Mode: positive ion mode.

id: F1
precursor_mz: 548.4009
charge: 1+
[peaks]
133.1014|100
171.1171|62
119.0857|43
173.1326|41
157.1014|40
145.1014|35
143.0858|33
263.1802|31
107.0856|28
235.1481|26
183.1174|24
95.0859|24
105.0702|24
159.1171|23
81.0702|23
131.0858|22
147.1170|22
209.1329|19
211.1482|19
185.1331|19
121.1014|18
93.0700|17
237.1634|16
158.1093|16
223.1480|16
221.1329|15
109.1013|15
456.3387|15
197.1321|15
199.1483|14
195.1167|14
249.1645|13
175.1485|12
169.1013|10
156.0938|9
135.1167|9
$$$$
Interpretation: By mass alone: 173.1326 C13H17+, 171.1171 C13H15+, 169.1013 C13H13+, 159.1171 C12H15+, 157.1014 C12H13+, 147.1170 C11H15+, 145.1014 C11H13+, 143.0858 C11H11+, 135.1167 C10H15+, 133.1014 C10H13+, 131.0858 C10H11+, 121.1014 C9H13+, 119.0857 C9H11+, 109.1013 C8H13+, 107.0856 C8H11+, 105.0702 C8H9+, 95.0859 C7H11+, 93.0700 C7H9+, 81.0702 C6H9+. tR 10.4 min.

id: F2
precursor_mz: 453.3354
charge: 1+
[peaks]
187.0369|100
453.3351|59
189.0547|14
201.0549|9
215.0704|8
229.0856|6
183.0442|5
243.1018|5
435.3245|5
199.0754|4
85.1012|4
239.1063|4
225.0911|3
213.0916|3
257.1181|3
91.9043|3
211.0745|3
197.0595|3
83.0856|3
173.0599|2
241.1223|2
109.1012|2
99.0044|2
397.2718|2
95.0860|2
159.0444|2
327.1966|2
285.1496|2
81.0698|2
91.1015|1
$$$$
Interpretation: Tentative formulas, best first: C23H50O6P+ (score 0.55, explains 93%). If right, neutral C23H49O6P, [M+H]+. If C23H50O6P+: fragment formulas: 435.3245 C23H48O5P+, 187.0369 C4H12O6P+. tR 10.5 min.

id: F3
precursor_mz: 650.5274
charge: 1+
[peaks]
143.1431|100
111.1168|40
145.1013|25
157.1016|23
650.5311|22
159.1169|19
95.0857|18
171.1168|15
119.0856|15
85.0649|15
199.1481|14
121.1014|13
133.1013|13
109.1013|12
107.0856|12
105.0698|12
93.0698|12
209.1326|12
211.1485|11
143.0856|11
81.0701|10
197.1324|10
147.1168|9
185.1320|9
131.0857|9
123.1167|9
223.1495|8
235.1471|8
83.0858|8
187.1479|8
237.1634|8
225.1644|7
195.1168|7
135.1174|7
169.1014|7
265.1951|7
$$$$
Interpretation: By mass alone: 171.1168 C13H15+, 169.1014 C13H13+, 159.1169 C12H15+, 157.1016 C12H13+, 147.1168 C11H15+, 145.1013 C11H13+, 143.0856 C11H11+, 135.1174 C10H15+, 133.1013 C10H13+, 131.0857 C10H11+, 123.1167 C9H15+, 121.1014 C9H13+, 119.0856 C9H11+, 111.1168 C8H15+, 109.1013 C8H13+, 107.0856 C8H11+, 105.0698 C8H9+, 95.0857 C7H11+, 93.0698 C7H9+, 85.0649 C5H9O+, 83.0858 C6H11+, 81.0701 C6H9+. Tentative formulas, best first: C39H73NO4P+ (score 0.22, explains 100%). tR 10.6 min.

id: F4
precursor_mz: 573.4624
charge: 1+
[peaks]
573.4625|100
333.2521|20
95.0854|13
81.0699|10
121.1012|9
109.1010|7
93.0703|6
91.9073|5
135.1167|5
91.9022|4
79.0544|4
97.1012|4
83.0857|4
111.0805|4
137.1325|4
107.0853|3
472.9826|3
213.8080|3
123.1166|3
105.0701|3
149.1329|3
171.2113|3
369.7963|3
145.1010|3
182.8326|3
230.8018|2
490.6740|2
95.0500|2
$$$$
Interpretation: Ion formula probably C35H61N2O4+. This ion alone may not settle the call. Estimated probability 0.64. tR 10.6 min.
Peaks: 79.0544 = C6H7+ | 81.0699 = C6H9+ | 83.0857 = C6H11+ | 93.0703 = C7H9+ | 95.0500 = C6H7O+ | 95.0854 = C7H11+ | 97.1012 = C7H13+ | 105.0701 = C8H9+ | 107.0853 = C8H11+ | 109.1010 = C8H13+ | 111.0805 = C7H11O+ | 121.1012 = C9H13+ | 123.1166 = C9H15+ | 135.1167 = C10H15+ | 137.1325 = C10H17+ | 145.1010 = C11H13+ | 149.1329 = C11H17+ | 171.2113 = C12H27+ | 573.4625 = C35H61N2O4+ (precursor)

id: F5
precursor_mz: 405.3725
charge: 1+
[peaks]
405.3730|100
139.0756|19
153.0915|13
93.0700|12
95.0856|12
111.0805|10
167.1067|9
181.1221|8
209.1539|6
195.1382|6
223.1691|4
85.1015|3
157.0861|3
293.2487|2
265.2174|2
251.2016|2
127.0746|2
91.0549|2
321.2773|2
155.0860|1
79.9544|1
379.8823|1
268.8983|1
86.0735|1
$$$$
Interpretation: Tentative formulas, best first: C27H49O2+ (score 0.83, explains 88%). If C27H49O2+: fragment formulas: 293.2487 C19H33O2+, 265.2174 C17H29O2+, 251.2016 C16H27O2+, 223.1691 C14H23O2+, 209.1539 C13H21O2+, 195.1382 C12H19O2+, 181.1221 C11H17O2+, 167.1067 C10H15O2+, 153.0915 C9H13O2+, 139.0756 C8H11O2+, 127.0746 C7H11O2+, 111.0805 C7H11O+, 95.0856 C7H11+, 93.0700 C7H9+, 91.0549 C7H7+, 85.1015 C6H13+. tR 10.7 min.

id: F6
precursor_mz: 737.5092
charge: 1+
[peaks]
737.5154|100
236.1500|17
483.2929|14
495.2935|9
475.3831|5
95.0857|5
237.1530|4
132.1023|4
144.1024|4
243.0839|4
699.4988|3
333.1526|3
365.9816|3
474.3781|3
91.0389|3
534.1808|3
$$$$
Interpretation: By mass alone: 144.1024 C7H14NO2+, 132.1023 C6H14NO2+, 95.0857 C7H11+, 91.0389 C3H7O3+. tR 10.7 min.

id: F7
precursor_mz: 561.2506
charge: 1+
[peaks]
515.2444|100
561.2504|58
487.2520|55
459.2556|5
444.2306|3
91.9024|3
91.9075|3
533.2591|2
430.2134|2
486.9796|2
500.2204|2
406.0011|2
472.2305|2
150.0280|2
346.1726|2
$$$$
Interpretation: Ion formula probably C34H33N4O4+. Estimated probability 0.66. tR 10.7 min.
Peaks: 459.2556 = C31H31N4+ | 515.2444 = C33H31N4O2+ loss of CH2O2 | 561.2504 = C34H33N4O4+ (precursor)

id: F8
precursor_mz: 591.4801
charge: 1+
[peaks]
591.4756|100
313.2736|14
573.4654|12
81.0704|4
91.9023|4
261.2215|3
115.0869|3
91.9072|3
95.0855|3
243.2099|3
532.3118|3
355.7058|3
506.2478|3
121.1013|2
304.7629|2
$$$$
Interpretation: By mass alone: 121.1013 C9H13+, 115.0869 C5H11N2O+, 95.0855 C7H11+, 81.0704 C6H9+. Tentative formulas, best first: C40H63O3+ (score 0.21, explains 58%). tR 10.8 min.

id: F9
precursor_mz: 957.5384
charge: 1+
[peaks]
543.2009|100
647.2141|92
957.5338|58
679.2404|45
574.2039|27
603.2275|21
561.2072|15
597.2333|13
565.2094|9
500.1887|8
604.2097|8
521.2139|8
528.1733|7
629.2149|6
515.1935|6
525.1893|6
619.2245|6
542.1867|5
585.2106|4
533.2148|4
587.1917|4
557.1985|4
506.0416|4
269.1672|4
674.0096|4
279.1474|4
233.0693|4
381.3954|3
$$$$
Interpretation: Ion formula probably C55H74N4NaO9+. This ion alone may not settle the call. Estimated probability 0.64. tR 10.8 min.
Peaks: 528.1733 = C27H27N3NaO7+ | 561.2072 = C30H34NaO9+ | 574.2039 = C30H33NNaO9+ | 587.1917 = C32H28N4NaO6+ | 603.2275 = C35H31N4O6+ | 604.2097 = C35H30N3O7+ | 629.2149 = C37H34NaO8+ | 647.2141 = C34H32N4NaO8+ | 957.5338 = C55H74N4NaO9+ (precursor)

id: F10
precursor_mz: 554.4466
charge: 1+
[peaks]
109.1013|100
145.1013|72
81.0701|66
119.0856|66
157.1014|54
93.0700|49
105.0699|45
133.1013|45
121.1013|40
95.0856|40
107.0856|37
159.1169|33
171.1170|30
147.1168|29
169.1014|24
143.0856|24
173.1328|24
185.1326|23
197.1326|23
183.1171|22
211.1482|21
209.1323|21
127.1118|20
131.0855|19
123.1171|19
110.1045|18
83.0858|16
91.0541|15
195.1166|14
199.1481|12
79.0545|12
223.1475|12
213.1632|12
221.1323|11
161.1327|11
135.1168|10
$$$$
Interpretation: By mass alone: 173.1328 C13H17+, 171.1170 C13H15+, 169.1014 C13H13+, 161.1327 C12H17+, 159.1169 C12H15+, 157.1014 C12H13+, 147.1168 C11H15+, 145.1013 C11H13+, 143.0856 C11H11+, 135.1168 C10H15+, 133.1013 C10H13+, 131.0855 C10H11+, 123.1171 C9H15+, 121.1013 C9H13+, 119.0856 C9H11+, 109.1013 C8H13+, 107.0856 C8H11+, 105.0699 C8H9+, 95.0856 C7H11+, 93.0700 C7H9+, 91.0541 C7H7+, 83.0858 C6H11+, 81.0701 C6H9+, 79.0545 C6H7+. tR 10.8 min.

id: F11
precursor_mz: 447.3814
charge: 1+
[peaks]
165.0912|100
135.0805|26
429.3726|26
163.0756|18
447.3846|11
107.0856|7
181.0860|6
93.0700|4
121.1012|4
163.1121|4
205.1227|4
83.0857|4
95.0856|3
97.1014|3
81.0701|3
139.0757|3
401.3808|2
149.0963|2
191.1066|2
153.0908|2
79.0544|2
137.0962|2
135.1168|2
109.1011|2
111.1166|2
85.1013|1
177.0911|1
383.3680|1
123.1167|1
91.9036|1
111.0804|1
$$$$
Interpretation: Ion formula probably C29H51O3+. A better scan would help confirm this. Estimated probability 0.65. tR 10.8 min.
Ranked candidates for C29H50O3 [M+H]+: Tocopherylquinone, CC1=C(C)C(=O)C(CCC(C)(O)CCCC(C)CCCC(C)CCCC(C)C)=C(C)C1=O: 0.27 | CC1=C(C)C(=O)C2(CCC(C)CCCC(C)CCCC(C)CCCC(C)C)OC2(C)C1=O: 0.03 | CC1=C(C)C2=C(CCC(C)(CCCC(C)CCCC(C)CCCC(C)C)O2)C(C)(O)C1=O: 0.03 | Cc1c(O)c(C)c2c(c1CO)OC(C)(CCCC(C)CCCC(C)CCCC(C)C)CC2: 0.03 | something else: 0.64
Peaks: 93.0700 = C7H9+ | 107.0856 = C8H11+ | 121.1012 = C9H13+ | 135.0805 = C9H11O+ | 163.0756 = C10H11O2+ | 165.0912 = C10H13O2+ | 181.0860 = C10H13O3+ | 429.3726 = C29H49O2+ loss of H2O | 447.3846 = C29H51O3+ (precursor)

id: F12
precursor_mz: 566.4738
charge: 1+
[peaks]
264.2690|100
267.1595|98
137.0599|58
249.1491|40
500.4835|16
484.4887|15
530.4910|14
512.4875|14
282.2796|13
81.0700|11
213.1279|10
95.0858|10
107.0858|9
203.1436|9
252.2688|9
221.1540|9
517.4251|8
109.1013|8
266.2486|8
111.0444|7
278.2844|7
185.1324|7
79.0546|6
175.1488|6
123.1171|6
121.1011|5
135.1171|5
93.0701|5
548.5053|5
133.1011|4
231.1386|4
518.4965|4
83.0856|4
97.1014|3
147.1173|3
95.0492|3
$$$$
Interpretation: By mass alone: 135.1171 C10H15+, 123.1171 C9H15+, 121.1011 C9H13+, 111.0444 C6H7O2+, 109.1013 C8H13+, 107.0858 C8H11+, 95.0858 C7H11+, 93.0701 C7H9+, 81.0700 C6H9+, 79.0546 C6H7+. tR 10.9 min.

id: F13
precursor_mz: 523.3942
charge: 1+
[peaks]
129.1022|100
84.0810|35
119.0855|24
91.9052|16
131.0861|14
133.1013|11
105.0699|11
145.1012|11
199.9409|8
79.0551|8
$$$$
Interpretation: By mass alone: 145.1012 C11H13+, 133.1013 C10H13+, 131.0861 C10H11+, 119.0855 C9H11+, 105.0699 C8H9+, 84.0810 C5H10N+, 79.0551 C6H7+. tR 10.9 min.

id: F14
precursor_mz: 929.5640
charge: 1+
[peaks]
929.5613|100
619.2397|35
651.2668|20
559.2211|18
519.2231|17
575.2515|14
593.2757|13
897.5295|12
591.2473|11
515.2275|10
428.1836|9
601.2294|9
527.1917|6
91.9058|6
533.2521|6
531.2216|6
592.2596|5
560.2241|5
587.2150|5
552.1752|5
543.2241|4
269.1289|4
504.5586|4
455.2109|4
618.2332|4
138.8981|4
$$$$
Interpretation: Ion formula probably C51H78N4NaO10+. This ion alone may not settle the call. Estimated probability 0.63. tR 11.0 min.
Peaks: 269.1289 = C16H17N2O2+ | 552.1752 = C28H28N2O10+• | 559.2211 = C30H34NNaO8+• | 575.2515 = C31H35N4O7+ | 587.2150 = C29H32N4NaO8+ | 591.2473 = C31H35N4O8+ | 601.2294 = C30H34N4NaO8+ | 618.2332 = C32H37NNaO10+ | 619.2397 = C30H36N4NaO9+ | 929.5613 = C51H78N4NaO10+ (precursor)

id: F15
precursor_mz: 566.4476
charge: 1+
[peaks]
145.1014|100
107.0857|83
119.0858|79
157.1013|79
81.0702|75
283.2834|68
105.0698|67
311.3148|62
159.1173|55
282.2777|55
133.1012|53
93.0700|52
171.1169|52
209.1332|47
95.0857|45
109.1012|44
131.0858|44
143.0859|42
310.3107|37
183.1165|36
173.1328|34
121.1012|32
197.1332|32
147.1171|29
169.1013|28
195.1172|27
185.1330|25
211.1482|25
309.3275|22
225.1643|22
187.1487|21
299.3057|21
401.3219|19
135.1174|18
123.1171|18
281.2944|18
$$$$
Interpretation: By mass alone: 173.1328 C13H17+, 171.1169 C13H15+, 169.1013 C13H13+, 159.1173 C12H15+, 157.1013 C12H13+, 147.1171 C11H15+, 145.1014 C11H13+, 143.0859 C11H11+, 135.1174 C10H15+, 133.1012 C10H13+, 131.0858 C10H11+, 123.1171 C9H15+, 121.1012 C9H13+, 119.0858 C9H11+, 109.1012 C8H13+, 107.0857 C8H11+, 105.0698 C8H9+, 95.0857 C7H11+, 93.0700 C7H9+, 81.0702 C6H9+. tR 11.4 min.

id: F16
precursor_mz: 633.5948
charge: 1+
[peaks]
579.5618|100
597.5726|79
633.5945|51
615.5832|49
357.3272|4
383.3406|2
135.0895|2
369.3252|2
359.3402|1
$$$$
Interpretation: Ion formula probably C40H77N2O3+. Estimated probability 0.61. tR 11.5 min.
Peaks: 579.5618 = C40H71N2+ loss of 3 H2O | 597.5726 = C40H73N2O+ loss of 2 H2O | 615.5832 = C40H75N2O2+ loss of H2O | 633.5945 = C40H77N2O3+ (precursor)

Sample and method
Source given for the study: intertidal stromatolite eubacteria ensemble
Acquired on: Q Exactive
Preparation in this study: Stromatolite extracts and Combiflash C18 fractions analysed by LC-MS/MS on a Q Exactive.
Setting: intertidal pool
Flag: 3
Material: stromatolite
Title: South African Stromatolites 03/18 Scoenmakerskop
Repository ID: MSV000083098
